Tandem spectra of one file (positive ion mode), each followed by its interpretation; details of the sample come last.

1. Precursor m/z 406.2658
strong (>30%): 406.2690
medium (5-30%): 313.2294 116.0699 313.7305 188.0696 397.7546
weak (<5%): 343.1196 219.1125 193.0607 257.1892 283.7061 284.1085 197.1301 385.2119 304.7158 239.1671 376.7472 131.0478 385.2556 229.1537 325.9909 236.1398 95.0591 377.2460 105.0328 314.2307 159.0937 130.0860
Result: Low-mass fragments fit 116.0699 C5H10NO2+. Formula: undetermined. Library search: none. Retention 6.2 min.

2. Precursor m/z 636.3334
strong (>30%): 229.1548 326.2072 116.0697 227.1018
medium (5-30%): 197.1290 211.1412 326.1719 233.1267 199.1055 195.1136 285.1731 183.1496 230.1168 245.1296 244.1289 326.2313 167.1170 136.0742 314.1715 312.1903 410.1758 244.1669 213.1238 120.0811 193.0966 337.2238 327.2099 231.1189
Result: Low-mass fragments fit 116.0697 C5H10NO2+. Formula: undetermined. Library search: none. Retention 6.3 min.

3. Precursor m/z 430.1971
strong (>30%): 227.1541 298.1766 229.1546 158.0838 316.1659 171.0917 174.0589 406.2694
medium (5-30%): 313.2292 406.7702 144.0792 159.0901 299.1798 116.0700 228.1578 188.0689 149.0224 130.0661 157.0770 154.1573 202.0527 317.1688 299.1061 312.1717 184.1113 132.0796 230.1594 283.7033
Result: Low-mass fragments fit 154.1573 C10H20N+, 116.0700 C5H10NO2+. Candidate ion formulas, none certain: C19H32N3O6S+ (86% of fragment height). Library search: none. Retention 6.3 min.

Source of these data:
Species: Photorhabdus or Xenorhabdus
Instrument: impact
Preparation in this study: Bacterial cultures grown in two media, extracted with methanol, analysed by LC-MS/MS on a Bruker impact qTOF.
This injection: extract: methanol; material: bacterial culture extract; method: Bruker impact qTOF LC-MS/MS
Title: PhotoXeno Thai screen
MassIVE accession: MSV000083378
